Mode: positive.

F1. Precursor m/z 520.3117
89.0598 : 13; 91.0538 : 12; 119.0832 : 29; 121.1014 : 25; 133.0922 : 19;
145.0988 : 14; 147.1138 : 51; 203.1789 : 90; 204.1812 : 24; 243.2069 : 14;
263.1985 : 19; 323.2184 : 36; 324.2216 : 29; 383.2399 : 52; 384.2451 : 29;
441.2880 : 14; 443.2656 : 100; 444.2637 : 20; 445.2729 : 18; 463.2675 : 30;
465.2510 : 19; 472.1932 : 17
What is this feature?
Ion formula C25H46NO10+; adduct and structure open. This scan alone may not settle the call. Eluted at 5.9 min.

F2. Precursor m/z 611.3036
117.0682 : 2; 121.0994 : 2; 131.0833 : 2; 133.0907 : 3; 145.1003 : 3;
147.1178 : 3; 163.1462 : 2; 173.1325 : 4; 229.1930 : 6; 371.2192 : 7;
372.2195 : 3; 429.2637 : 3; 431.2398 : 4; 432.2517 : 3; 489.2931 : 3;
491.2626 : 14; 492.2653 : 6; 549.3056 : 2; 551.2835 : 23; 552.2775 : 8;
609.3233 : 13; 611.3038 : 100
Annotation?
Likely formula C29H48O12 ([M+Na]+, ion C29H48NaO12+). This scan alone may not settle the call. Estimated probability 0.79. Eluted at 6.0 min.
Assigned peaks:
- m/z 611.3038 precursor
- m/z 551.2835 C29H43O10+
- m/z 491.2626 C27H39O8+
- m/z 431.2398 C23H36NaO6+
- m/z 429.2637 C26H37O5+
- m/z 371.2192 C21H32NaO4+
- m/z 229.1930 C17H25+
- m/z 173.1325 C13H17+
- m/z 163.1462 C12H19+
- m/z 145.1003 C11H13+
- m/z 117.0682 C9H9+

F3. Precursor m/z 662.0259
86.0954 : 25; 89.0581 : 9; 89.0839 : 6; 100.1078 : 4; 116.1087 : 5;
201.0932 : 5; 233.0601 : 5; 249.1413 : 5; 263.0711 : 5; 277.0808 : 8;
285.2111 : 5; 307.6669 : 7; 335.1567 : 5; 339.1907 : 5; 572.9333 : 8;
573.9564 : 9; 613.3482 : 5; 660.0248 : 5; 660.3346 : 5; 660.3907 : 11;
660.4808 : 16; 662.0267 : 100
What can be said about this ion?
Small ions: 86.0954 C5H12N+. Possible markers: 86.0954 (leucine or isoleucine immonium). Eluted at 6.0 min.

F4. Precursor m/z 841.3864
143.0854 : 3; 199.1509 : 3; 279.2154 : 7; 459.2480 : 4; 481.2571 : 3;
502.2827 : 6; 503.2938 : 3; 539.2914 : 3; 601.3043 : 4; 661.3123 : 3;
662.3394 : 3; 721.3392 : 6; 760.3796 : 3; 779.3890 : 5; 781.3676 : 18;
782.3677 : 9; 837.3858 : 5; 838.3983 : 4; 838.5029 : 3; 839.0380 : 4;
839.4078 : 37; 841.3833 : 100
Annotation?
Tentative composition C39H62NaO18+. Another ion of the same compound would help confirm this. Eluted at 6.1 min.

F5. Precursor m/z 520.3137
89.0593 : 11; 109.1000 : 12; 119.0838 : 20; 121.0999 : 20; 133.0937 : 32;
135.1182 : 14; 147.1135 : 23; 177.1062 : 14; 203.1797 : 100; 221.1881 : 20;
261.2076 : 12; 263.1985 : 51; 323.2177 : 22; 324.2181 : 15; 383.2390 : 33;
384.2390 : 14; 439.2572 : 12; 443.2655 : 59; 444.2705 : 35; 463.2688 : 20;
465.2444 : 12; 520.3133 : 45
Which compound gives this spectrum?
Tentative composition C25H46NO10+. This scan alone may not settle the call. Eluted at 5.9 min.

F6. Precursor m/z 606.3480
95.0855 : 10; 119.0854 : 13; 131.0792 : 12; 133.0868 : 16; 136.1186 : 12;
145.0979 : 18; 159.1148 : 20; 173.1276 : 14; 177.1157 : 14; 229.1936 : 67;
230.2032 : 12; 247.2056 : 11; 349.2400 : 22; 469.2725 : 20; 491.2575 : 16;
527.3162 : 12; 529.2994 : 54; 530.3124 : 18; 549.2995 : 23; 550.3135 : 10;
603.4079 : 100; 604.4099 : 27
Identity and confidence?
Tentative composition C29H52NO12+. This scan alone may not settle the call. Eluted at 6.0 min.

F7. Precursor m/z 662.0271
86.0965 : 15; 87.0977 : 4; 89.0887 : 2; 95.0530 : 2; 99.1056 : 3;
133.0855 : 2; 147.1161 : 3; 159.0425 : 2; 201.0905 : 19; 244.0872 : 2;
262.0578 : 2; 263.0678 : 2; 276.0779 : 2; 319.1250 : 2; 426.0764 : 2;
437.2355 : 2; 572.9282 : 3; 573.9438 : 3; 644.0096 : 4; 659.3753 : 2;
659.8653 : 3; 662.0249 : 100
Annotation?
Small ions: 147.1161 C11H15+, 133.0855 C6H13O3+, 86.0965 C5H12N+. Possible markers: 86.0965 (leucine or isoleucine immonium). Eluted at 6.0 min.

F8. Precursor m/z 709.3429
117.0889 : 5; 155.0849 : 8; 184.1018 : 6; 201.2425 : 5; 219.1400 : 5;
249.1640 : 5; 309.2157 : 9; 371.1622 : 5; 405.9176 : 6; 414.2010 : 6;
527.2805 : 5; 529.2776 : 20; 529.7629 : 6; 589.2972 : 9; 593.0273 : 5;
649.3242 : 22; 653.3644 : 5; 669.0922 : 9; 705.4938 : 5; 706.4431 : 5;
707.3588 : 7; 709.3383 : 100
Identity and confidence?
Tentative composition C34H54NaO14+. This scan alone may not settle the call. Eluted at 6.1 min.

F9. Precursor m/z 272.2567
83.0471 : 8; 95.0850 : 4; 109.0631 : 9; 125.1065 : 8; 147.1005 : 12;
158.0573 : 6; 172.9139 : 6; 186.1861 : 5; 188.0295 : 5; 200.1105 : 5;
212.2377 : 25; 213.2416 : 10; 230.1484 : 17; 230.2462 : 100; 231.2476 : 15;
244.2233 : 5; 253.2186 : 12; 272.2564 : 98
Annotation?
Tentative composition C16H34NO2+. This scan alone may not settle the call. Estimated probability 0.88. Eluted at 6.1 min.
Assigned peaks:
- m/z 272.2564 precursor
- m/z 230.2462 C14H32NO+
- m/z 95.0850 C7H11+

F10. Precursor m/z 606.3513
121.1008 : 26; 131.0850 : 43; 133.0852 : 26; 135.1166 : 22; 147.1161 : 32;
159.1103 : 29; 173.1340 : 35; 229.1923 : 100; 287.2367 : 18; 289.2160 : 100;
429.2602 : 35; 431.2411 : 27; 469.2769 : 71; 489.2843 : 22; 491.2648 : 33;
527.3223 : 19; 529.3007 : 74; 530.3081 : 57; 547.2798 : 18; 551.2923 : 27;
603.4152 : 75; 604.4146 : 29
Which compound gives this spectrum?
Tentative composition C29H52NO12+. This scan alone may not settle the call. Estimated probability 0.79. Eluted at 6.0 min.
Assigned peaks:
- m/z 551.2923 C25H45NO12+•
- m/z 530.3081 C27H46O10+•
- m/z 529.3007 C27H45O10+
- m/z 489.2843 C28H41O7+
- m/z 469.2769 C25H41O8+
- m/z 429.2602 C26H37O5+
- m/z 289.2160 C19H29O2+
- m/z 287.2367 C20H31O+
- m/z 229.1923 C17H25+
- m/z 147.1161 C11H15+
- m/z 135.1166 C10H15+
- m/z 133.0852 C6H13O3+
- m/z 131.0850 C10H11+
- m/z 121.1008 C9H13+

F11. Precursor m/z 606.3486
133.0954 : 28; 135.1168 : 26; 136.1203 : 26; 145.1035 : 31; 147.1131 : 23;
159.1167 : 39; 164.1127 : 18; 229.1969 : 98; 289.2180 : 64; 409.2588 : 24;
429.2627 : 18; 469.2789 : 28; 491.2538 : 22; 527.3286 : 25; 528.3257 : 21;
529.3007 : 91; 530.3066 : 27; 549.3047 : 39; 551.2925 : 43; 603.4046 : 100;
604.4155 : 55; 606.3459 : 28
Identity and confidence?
Tentative composition C29H52NO12+. This scan alone may not settle the call. Eluted at 6.0 min.

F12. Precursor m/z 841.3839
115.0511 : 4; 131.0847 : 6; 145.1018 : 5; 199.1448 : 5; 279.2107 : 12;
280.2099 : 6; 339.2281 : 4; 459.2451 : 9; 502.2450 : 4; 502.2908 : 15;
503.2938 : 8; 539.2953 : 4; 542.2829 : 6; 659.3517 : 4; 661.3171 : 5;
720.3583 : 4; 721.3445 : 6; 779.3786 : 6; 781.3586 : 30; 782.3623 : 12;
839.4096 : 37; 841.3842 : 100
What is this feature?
Precursor loses C2H4O2 to 781.3586, C6H12O6 to 661.3171. Small ions: 131.0847 C10H11+. Eluted at 6.0 min.

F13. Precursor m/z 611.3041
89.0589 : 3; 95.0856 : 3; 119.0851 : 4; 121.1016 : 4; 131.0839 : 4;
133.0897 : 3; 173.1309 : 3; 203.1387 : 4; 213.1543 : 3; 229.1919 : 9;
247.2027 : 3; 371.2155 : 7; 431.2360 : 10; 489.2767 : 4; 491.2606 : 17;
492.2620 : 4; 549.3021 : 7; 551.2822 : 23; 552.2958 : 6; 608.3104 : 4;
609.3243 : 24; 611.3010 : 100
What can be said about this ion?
Tentative composition C29H48NaO12+. This scan alone may not settle the call. Estimated probability 0.82. Eluted at 6.0 min.
Assigned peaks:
- m/z 611.3010 precursor
- m/z 549.3021 C28H46NaO9+
- m/z 489.2767 C26H42NaO7+
- m/z 431.2360 C23H36NaO6+
- m/z 371.2155 C21H32NaO4+
- m/z 203.1387 C12H20NaO+
- m/z 173.1309 C13H17+
- m/z 131.0839 C10H11+
- m/z 119.0851 C9H11+
- m/z 95.0856 C7H11+
- m/z 89.0589 C4H9O2+

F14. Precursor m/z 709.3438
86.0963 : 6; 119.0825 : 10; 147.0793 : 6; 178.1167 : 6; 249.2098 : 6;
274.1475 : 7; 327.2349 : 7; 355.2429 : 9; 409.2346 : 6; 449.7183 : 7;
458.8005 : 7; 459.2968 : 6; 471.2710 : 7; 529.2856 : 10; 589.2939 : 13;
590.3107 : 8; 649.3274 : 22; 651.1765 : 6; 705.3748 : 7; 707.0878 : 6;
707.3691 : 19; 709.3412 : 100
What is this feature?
Small ions: 86.0963 C5H12N+. Possible markers: 86.0963 (leucine or isoleucine immonium). Eluted at 6.0 min.

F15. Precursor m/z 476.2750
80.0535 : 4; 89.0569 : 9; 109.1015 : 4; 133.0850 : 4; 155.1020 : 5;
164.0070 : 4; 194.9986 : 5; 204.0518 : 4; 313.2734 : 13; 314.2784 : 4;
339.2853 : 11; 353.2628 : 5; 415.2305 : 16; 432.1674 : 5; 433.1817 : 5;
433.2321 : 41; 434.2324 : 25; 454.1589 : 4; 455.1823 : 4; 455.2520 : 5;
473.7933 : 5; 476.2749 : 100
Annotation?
Tentatively the lipid LPE 16:0 (C21H44NO7P, [M+Na]+). Eluted at 5.9 min.

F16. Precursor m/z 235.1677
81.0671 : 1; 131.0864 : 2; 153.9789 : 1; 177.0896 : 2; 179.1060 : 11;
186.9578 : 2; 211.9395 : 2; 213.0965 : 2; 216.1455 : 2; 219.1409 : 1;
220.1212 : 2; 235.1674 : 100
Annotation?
Ion formula C15H23O2+; adduct and structure open. This scan alone may not settle the call. Eluted at 6.0 min.

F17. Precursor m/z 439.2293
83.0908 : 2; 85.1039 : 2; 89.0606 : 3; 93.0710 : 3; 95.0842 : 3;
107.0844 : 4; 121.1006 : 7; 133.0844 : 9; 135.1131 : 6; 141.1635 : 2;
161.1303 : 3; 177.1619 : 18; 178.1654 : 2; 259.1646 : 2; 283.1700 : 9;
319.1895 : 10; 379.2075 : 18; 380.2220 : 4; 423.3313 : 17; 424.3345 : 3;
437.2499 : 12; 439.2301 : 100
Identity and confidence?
Tentative composition C21H36NaO8+. Estimated probability 0.64. Eluted at 6.0 min.
Assigned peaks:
- m/z 439.2301 precursor
- m/z 379.2075 C19H32NaO6+
- m/z 319.1895 C19H27O4+
- m/z 259.1646 C15H24NaO2+
- m/z 177.1619 C13H21+
- m/z 141.1635 C10H21+
- m/z 133.0844 C6H13O3+
- m/z 121.1006 C9H13+
- m/z 107.0844 C8H11+
- m/z 95.0842 C7H11+

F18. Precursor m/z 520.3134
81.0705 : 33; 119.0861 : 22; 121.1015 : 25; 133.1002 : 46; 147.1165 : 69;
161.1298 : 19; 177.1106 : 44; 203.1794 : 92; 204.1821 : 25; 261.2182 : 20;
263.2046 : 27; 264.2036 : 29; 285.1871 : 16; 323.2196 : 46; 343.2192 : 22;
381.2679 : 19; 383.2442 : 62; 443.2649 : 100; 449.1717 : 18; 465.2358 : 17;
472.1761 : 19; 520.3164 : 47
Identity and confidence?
Tentative composition C25H46NO10+. This scan alone may not settle the call. Estimated probability 0.80. Eluted at 5.9 min.
Assigned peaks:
- m/z 383.2442 C24H33NO3+•
- m/z 323.2196 C19H31O4+
- m/z 261.2182 C18H29O+
- m/z 203.1794 C15H23+
- m/z 147.1165 C11H15+
- m/z 133.1002 C10H13+
- m/z 121.1015 C9H13+

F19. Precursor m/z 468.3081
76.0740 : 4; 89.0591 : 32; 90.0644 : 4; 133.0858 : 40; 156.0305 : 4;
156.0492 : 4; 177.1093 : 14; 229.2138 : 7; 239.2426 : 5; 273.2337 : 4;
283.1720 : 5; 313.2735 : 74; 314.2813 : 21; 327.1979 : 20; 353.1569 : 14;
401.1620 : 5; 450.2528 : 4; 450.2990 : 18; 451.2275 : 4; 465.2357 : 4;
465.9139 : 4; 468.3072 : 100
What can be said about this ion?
Ion formula C22H47NO7P+; adduct and structure open. Class: Glycerophospholipids. This scan alone may not settle the call. Estimated probability 0.91. Eluted at 6.0 min.
Assigned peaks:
- m/z 468.3072 precursor
- m/z 313.2735 C19H37O3+
- m/z 229.2138 C14H29O2+
- m/z 133.0858 C6H13O3+
- m/z 89.0591 C4H9O2+

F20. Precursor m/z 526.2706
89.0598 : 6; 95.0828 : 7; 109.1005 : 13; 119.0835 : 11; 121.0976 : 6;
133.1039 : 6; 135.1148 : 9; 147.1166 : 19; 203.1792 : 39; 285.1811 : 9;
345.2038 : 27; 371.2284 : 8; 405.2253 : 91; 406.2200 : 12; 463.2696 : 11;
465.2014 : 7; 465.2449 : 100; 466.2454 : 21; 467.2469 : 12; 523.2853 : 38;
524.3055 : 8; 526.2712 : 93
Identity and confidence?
Small ions: 147.1166 C11H15+, 109.1005 C8H13+, 89.0598 C4H9O2+. Eluted at 5.9 min.

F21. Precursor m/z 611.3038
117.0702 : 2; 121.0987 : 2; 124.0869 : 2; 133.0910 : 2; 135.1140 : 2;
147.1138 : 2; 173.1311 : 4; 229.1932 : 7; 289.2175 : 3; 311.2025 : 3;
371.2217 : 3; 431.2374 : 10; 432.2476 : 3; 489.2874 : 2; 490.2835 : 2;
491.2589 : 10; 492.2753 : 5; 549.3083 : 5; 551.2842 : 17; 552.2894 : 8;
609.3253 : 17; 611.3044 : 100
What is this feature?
Tentative composition C29H48NaO12+. This scan alone may not settle the call. Estimated probability 0.78. Eluted at 6.0 min.
Assigned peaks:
- m/z 611.3044 precursor
- m/z 551.2842 C29H43O10+
- m/z 489.2874 C21H45O12+
- m/z 432.2476 C23H37NaO6+•
- m/z 431.2374 C23H36NaO6+
- m/z 229.1932 C17H25+
- m/z 173.1311 C13H17+
- m/z 117.0702 C9H9+

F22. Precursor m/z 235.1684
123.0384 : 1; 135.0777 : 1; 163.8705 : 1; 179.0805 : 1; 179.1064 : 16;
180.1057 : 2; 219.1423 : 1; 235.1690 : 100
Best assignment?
Likely formula C15H22O2 ([M+H]+, ion C15H23O2+). This scan alone may not settle the call. Estimated probability 0.83. Eluted at 6.0 min.
Assigned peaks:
- m/z 235.1690 precursor
- m/z 179.1064 C11H15O2+

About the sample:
Organism: Homo sapiens
Instrument: maXis impact HD
Study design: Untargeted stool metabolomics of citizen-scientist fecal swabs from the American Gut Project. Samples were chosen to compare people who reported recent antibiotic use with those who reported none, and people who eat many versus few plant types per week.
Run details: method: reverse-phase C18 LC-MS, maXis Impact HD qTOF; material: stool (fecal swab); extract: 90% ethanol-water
Project: American Gut Phase 1 - Metabolomics
Keywords: human, stool, fecal, metabolome
MassIVE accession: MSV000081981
